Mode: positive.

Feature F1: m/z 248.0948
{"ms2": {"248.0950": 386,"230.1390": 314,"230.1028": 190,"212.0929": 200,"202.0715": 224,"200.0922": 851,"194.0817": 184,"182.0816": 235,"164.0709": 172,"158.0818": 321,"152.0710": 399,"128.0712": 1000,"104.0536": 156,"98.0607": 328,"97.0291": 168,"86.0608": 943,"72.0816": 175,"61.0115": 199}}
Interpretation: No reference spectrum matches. Candidate ion formulas, none certain: C10H18NO4S+, score 0.72. If right, neutral C10H17NO4S, [M+H]+. If C10H18NO4S+: peaks explained: 212.0929 C10H14NO4+, 200.0922 C9H14NO4+, 194.0817 C10H12NO3+, 182.0816 C9H12NO3+, 164.0709 C9H10NO2+, 158.0818 C7H12NO3+, 152.0710 C8H10NO2+, 128.0712 C6H10NO2+, 104.0536 C4H10NS+, 98.0607 C5H8NO+, 97.0291 C5H5O2+, 86.0608 C4H8NO+, 72.0816 C4H10N+, 61.0115 C2H5S+. Losses from the precursor: CH4S to 200.0922. tR 2.7 min.

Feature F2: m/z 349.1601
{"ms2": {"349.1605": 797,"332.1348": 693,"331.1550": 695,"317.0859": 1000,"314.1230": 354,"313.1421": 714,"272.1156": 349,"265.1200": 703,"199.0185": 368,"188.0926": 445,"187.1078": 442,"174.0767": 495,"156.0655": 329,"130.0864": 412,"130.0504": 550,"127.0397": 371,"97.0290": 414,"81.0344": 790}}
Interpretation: Likely formula C14H24N2O8 ([M+H]+, ion C14H25N2O8+). Estimated probability 0.84. tR 2.7 min.
Annotated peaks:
- 349.1605 C14H25N2O8+ (precursor)
- 332.1348 C14H22NO8+ loss of NH3
- 313.1421 C14H21N2O6+ loss of 2 H2O
- 265.1200 C13H17N2O4+ loss of CH8O4
- 188.0926 C8H14NO4+
- 187.1078 C8H15N2O3+
- 174.0767 C7H12NO4+
- 156.0655 C7H10NO3+
- 130.0864 C6H12NO2+
- 130.0504 C5H8NO3+
- 127.0397 C6H7O3+
- 97.0290 C5H5O2+
- 81.0344 C5H5O+

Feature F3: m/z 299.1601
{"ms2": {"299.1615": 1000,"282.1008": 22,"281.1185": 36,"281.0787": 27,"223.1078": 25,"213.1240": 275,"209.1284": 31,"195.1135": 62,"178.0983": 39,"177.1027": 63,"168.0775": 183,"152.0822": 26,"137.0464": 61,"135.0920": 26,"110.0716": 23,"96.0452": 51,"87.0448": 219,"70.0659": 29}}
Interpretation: Best ion formula, uncertain: C14H23N2O5+. Estimated probability 0.72. tR 2.7 min.
Annotated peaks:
- 299.1615 C14H23N2O5+ (precursor)
- 223.1078 C11H15N2O3+ loss of C3H8O2
- 213.1240 C10H17N2O3+ loss of C4H6O2
- 209.1284 C11H17N2O2+ loss of C3H6O3
- 195.1135 C10H15N2O2+
- 177.1027 C10H13N2O+
- 135.0920 C8H11N2+
- 96.0452 C5H6NO+
- 87.0448 C4H7O2+
- 70.0659 C4H8N+

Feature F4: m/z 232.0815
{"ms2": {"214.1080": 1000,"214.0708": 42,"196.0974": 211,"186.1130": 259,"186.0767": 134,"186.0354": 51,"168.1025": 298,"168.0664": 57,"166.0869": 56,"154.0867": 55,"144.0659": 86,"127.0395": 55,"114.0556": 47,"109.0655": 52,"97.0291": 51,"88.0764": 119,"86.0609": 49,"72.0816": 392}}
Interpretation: Ion formula C9H14NO6+; adduct and structure open. tR 2.7 min.

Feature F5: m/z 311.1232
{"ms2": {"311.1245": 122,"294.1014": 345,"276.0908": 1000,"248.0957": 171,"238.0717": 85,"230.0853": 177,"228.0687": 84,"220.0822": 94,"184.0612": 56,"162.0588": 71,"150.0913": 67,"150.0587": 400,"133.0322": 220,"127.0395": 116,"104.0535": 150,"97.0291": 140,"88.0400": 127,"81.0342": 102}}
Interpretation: Best ion formula, uncertain: C14H19N2O6+. A better scan would help confirm this. Much of the strong signal is not assigned to this ion. tR 2.7 min.

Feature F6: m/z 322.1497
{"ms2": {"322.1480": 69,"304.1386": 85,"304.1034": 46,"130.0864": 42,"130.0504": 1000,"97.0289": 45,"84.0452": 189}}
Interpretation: Best ion formula, uncertain: C13H24NO8+. Estimated probability 0.64. tR 2.7 min.
Annotated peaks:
- 322.1480 C13H24NO8+ (precursor)
- 130.0864 C6H12NO2+
- 130.0504 C5H8NO3+
- 97.0289 C5H5O2+
- 84.0452 C4H6NO+
Chance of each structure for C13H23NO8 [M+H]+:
- CC(C)(C)OC(=O)NC(CCC(=O)OCC(O)CO)C(=O)O (in silico) 11%
- other 89%

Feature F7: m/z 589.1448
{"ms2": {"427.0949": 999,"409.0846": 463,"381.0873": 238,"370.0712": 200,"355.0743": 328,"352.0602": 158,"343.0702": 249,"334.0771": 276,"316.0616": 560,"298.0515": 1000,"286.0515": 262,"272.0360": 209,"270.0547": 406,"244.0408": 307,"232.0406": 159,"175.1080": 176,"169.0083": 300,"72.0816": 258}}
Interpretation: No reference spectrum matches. No confident formula. Losses from the precursor: C6H10O5 to 427.0949, C6H12O6 to 409.0846. Small ions: 72.0816 C4H10N+. tR 2.7 min.

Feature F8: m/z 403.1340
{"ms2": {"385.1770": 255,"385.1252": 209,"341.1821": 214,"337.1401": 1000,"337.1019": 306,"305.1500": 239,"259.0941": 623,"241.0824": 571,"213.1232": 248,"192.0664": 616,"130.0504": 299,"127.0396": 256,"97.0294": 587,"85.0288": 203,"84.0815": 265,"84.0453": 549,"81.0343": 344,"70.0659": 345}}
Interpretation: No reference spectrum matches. Candidate ion formulas, none certain: C16H23N2O10+, score 0.62. If right, neutral C16H22N2O10, [M+H]+. If C16H23N2O10+: fragments: 385.1252 C16H21N2O9+, 259.0941 C10H15N2O6+, 241.0824 C10H13N2O5+, 192.0664 C10H10NO3+, 130.0504 C5H8NO3+, 127.0396 C6H7O3+, 97.0294 C5H5O2+, 85.0288 C4H5O2+, 84.0815 C5H10N+, 84.0453 C4H6NO+, 81.0343 C5H5O+, 70.0659 C4H8N+. Losses from the precursor: H2O to 385.1252, C6H10O5 to 241.0824. tR 2.7 min.

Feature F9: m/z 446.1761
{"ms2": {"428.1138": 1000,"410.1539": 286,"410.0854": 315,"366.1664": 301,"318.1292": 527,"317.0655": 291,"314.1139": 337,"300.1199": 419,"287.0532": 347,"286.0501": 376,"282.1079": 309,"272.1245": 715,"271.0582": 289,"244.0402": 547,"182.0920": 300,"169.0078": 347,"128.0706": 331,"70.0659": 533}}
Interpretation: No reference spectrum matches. No confident formula. Losses from the precursor: C6H10O4 to 300.1199. Small ions: 70.0659 C4H8N+. Possible markers: 70.0659 (proline immonium). tR 2.7 min.

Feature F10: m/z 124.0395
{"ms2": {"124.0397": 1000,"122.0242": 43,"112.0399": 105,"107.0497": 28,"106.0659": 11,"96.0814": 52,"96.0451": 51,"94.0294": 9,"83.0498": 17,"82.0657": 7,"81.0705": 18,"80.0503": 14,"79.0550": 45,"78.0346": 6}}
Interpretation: Ion formula C6H6NO2+; adduct and structure open. A better scan would help confirm this. tR 2.7 min.

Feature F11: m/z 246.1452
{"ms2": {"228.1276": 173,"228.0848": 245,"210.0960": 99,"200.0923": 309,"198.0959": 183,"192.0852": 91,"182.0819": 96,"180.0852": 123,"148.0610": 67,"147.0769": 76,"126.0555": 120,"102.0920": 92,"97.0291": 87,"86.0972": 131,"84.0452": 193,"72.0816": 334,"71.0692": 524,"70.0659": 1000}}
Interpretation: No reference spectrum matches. No confident formula. Small ions: 147.0769 C5H11N2O3+, 126.0555 C6H8NO2+, 102.0920 C5H12NO+, 97.0291 C5H5O2+, 86.0972 C5H12N+, 84.0452 C4H6NO+, 72.0816 C4H10N+, 70.0659 C4H8N+. Possible markers: 84.0452 (glutamate or glutamine fragment), 70.0659 (proline immonium). tR 2.7 min.

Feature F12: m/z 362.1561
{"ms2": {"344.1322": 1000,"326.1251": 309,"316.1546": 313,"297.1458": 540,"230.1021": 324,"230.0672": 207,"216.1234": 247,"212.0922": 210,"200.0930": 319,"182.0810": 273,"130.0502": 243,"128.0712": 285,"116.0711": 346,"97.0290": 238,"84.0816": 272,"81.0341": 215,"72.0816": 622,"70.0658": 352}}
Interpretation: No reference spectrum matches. No confident formula. Small ions: 130.0502 C5H8NO3+, 128.0712 C6H10NO2+, 116.0711 C5H10NO2+, 97.0290 C5H5O2+, 84.0816 C5H10N+, 81.0341 C5H5O+, 72.0816 C4H10N+, 70.0658 C4H8N+. Possible markers: 84.0816 (lysine or pipecolate immonium), 70.0658 (proline immonium). tR 2.7 min.

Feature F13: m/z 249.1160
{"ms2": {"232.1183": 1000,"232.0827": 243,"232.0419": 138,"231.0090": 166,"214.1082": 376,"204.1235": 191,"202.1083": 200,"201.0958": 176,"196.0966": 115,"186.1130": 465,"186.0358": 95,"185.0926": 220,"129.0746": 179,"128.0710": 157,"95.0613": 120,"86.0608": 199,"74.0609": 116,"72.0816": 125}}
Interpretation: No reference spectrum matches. No confident formula. Small ions: 95.0613 C5H7N2+. tR 2.7 min.

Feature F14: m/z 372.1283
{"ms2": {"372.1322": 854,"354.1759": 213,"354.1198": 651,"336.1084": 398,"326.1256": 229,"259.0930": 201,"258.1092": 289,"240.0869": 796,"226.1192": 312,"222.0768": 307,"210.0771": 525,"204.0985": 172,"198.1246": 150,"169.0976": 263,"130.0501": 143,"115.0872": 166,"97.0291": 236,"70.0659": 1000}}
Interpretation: Best ion formula, uncertain: C16H22NO9+. Estimated probability 0.51. tR 2.7 min.
Annotated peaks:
- 372.1322 C16H22NO9+ (precursor)
- 354.1198 C16H20NO8+ loss of H2O
- 336.1084 C16H18NO7+ loss of 2 H2O
- 326.1256 C15H20NO7+ loss of CH2O2
- 240.0869 C11H14NO5+
- 222.0768 C11H12NO4+
- 210.0771 C10H12NO4+
- 130.0501 C5H8NO3+
- 97.0291 C5H5O2+
- 70.0659 C4H8N+

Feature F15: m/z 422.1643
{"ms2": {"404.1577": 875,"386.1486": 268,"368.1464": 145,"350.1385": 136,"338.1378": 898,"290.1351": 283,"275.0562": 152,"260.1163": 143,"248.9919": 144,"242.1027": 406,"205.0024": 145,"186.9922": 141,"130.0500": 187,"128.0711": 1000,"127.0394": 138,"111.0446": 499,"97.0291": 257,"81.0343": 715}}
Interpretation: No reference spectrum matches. No confident formula. Losses from the precursor: C6H12O6 to 242.1027. Small ions: 130.0500 C5H8NO3+, 128.0711 C6H10NO2+, 127.0394 C6H7O3+, 111.0446 C6H7O2+, 97.0291 C5H5O2+, 81.0343 C5H5O+. tR 2.7 min.

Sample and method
Source given for the study: cereal vinegar sediment (food)
Mass spectrometer: Q Exactive HF-X
Sample metadata: extract: 80% methanol; material: cereal vinegar sediment; method: positive mode, HSS T3, Q Exactive HF-X
Study: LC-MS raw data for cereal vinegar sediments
